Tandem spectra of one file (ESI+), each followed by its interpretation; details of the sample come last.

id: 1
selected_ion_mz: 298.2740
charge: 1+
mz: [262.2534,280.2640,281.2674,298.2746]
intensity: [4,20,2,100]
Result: Tentatively the lipid SPB 18:2;O2 (C18H35NO2, [M+H]+). RT = 3.7 min.
Peak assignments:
262.2534 = C18H32N+ (loss of 2 H2O)
280.2640 = C18H34NO+ (loss of H2O)
298.2746 = C18H36NO2+ precursor

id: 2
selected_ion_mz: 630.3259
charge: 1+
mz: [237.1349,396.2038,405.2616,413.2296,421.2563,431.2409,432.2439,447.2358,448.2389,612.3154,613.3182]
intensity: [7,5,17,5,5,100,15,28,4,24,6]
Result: Mass differences fit H2O to 612.3154. RT = 3.2 min

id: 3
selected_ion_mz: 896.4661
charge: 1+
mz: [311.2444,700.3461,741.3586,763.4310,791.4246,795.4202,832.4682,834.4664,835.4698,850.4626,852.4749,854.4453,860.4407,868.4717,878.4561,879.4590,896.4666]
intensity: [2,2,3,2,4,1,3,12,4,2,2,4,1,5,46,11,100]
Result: Mass differences fit H2O to 878.4561, CO to 868.4717. RT = 4.3 min

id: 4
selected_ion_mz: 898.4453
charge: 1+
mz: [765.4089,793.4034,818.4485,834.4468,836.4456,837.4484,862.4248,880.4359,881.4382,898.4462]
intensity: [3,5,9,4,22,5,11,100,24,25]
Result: Mass differences fit H2O to 880.4359, 2 H2O to 862.4248. RT = 4.1 min

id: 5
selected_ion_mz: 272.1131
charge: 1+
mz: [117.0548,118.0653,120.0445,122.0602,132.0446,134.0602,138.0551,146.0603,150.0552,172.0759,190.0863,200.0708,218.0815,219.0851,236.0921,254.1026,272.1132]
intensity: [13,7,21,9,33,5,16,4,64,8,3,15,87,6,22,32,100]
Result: [M+H]+ of C12H17NO6; best candidate, uncertain: O=C(O)c1ccccc1NCC(O)C(O)C(O)CO. Class: Benzene and substituted derivatives. RT = 2.0 min.
Candidates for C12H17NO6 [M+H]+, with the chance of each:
O=C(O)c1ccccc1NCC(O)C(O)C(O)CO (69%)
not listed (31%)
Peak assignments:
117.0548 = C5H9O3+ (loss of C7H9NO3)
118.0653 = C8H8N+ (loss of C4H10O6)
120.0445 = C7H6NO+ (loss of C5H12O5)
122.0602 = C7H8NO+ (loss of C5H10O5)
132.0446 = C8H6NO+ (loss of C4H12O5)
134.0602 = C8H8NO+ (loss of C4H10O5)
138.0551 = C7H8NO2+ (loss of C5H10O4)
146.0603 = C9H8NO+ (loss of C3H10O5)
150.0552 = C8H8NO2+ (loss of C4H10O4)
172.0759 = C11H10NO+ (loss of CH8O5)
200.0708 = C12H10NO2+ (loss of H8O4)
218.0815 = C12H12NO3+ (loss of 3 H2O)
236.0921 = C12H14NO4+ (loss of 2 H2O)
254.1026 = C12H16NO5+ (loss of H2O)
272.1132 = C12H18NO6+ precursor

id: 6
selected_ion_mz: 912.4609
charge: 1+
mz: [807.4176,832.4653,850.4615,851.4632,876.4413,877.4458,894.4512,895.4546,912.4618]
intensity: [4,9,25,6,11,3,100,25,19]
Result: Mass differences fit H2O to 894.4512, 2 H2O to 876.4413. RT = 4.3 min

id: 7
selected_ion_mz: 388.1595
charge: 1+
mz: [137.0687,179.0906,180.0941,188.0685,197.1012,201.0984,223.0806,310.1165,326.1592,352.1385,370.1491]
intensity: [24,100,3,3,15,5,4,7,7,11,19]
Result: C16H23N5NaO5+; most likely C16H23N5O5 as [M+Na]+. No structure assigned. Class: Carboxylic acids and derivatives. Another ion of the same compound would help confirm this. RT = 2.0 min.
Peak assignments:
137.0687 = C5H10N2NaO+
197.1012 = C6H14N4NaO2+ (loss of C10H9NO3)
201.0984 = C7H13N4O3+ (loss of C9H10NNaO2)
223.0806 = C7H12N4NaO3+ (loss of C9H11NO2)
310.1165 = C15H17N3NaO3+ (loss of CH6N2O2)
326.1592 = C15H21N5NaO2+ (loss of CH2O3)
370.1491 = C16H21N5NaO4+ (loss of H2O)

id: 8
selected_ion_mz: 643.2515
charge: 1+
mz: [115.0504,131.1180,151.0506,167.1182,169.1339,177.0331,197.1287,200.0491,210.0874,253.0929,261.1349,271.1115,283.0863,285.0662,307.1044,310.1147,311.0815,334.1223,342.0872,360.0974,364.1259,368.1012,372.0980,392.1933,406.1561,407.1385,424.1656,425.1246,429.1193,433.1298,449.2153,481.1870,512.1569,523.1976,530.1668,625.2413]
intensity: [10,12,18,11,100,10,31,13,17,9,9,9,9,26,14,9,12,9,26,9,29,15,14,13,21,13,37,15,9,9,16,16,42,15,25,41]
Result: Mass differences fit H2O to 625.2413. Small ions: 169.1339 C9H17N2O+, 167.1182 C9H15N2O+, 131.1180 C6H15N2O+, 115.0504 C4H7N2O2+. Formula candidates: C33H35N6O8+ (100% of fragment height). RT = 1.1 min

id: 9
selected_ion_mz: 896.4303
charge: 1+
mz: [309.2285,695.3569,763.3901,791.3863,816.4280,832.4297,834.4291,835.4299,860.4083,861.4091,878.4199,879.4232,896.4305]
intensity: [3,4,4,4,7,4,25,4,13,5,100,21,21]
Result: Mass differences fit H2O to 878.4199, 2 H2O to 860.4083. RT = 3.9 min

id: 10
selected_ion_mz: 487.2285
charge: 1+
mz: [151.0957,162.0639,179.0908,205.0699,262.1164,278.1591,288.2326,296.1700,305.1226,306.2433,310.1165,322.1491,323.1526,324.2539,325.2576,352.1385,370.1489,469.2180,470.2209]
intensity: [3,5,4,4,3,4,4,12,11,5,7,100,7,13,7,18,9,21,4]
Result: Mass differences fit H2O to 469.2180. Formula candidates: C22H35N2O10+ (92% of fragment height); C20H36N2NaO10+ (92% of fragment height). Top candidate: [M+H]+ of C22H34N2O10. If C22H35N2O10+: fragment formulas: 469.2180 C22H33N2O9+, 370.1489 C17H24NO8+, 352.1385 C17H22NO7+, 324.2539 C19H34NO3+, 322.1491 C13H24NO8+, 306.2433 C19H32NO2+, 305.1226 C13H21O8+, 296.1700 C12H26NO7+, 288.2326 C19H30NO+, 278.1591 C12H24NO6+, 179.0908 C7H15O5+. RT = 3.3 min

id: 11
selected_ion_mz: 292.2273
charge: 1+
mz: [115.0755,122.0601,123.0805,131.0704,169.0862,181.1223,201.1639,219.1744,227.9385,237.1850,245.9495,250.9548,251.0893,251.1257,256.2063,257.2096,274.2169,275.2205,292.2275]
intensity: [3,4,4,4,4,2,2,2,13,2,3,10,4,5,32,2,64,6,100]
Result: C18H30NO2+; most likely C18H29NO2 as [M+H]+. No structure assigned. RT = 3.1 min.
Peak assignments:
115.0755 = C6H11O2+ (loss of C12H19N)
122.0601 = C7H8NO+ (loss of C11H22O)
123.0805 = C8H11O+ (loss of C10H19NO)
256.2063 = C18H26N+ (loss of 2 H2O)
274.2169 = C18H28NO+ (loss of H2O)
292.2275 = C18H30NO2+ precursor

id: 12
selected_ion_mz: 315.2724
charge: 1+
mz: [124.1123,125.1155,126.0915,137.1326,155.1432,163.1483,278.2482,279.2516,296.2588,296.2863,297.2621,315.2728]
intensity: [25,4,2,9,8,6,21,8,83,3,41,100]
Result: C18H36NO3+; most likely C18H35NO3 as [M+H]+. No structure assigned. What was isolated is the M+1 isotope of that ion. RT = 4.2 min

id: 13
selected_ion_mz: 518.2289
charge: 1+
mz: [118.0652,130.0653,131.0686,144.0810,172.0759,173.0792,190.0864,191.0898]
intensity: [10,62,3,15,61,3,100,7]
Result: Small ions: 144.0810 C10H10N+, 130.0653 C9H8N+, 118.0652 C8H8N+. Formula candidates: C29H32N3O6+ (100% of fragment height). RT = 4.2 min

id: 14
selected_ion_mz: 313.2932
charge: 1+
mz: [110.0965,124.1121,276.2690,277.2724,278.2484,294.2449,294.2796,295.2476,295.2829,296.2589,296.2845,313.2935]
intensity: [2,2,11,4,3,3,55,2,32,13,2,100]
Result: C19H38NO2+; most likely C19H37NO2 as [M+H]+. No structure assigned. What was isolated is the M+1 isotope of that ion. RT = 4.3 min

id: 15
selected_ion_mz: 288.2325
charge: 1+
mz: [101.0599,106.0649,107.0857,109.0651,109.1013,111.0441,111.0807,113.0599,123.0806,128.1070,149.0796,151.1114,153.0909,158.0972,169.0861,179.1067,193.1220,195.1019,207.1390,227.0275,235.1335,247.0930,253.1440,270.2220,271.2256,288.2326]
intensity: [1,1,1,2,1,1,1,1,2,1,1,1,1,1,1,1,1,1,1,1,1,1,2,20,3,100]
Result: C19H30NO+; most likely C19H29NO as [M+H]+. No structure assigned. RT = 3.6 min.
Candidates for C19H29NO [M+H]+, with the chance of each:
1,1-dicyclohexyl-2-pyridin-2-ylethanol, OC(Cc1ccccn1)(C1CCCCC1)C1CCCCC1 (13%)
CC12CCC3C4CCC(O)CC4CCC3C1CCC2C#N (4%)
not listed (83%)
Peak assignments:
106.0649 = C7H8N+ (loss of C12H22O)
107.0857 = C8H11+ (loss of C11H19NO)
109.0651 = C7H9O+ (loss of C12H21N)
109.1013 = C8H13+ (loss of C11H17NO)
111.0807 = C7H11O+ (loss of C12H19N)
123.0806 = C8H11O+ (loss of C11H19N)
128.1070 = C7H14NO+ (loss of C12H16)
151.1114 = C10H15O+ (loss of C9H15N)
270.2220 = C19H28N+ (loss of H2O)
288.2326 = C19H30NO+ precursor

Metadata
Source: Streptomyces sp.
Mass spectrometer: Q Exactive
Method: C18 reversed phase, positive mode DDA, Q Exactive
Material: culture extract
Time: 14 days
Extract: methanol
Medium: ISP-2 agar
Dataset: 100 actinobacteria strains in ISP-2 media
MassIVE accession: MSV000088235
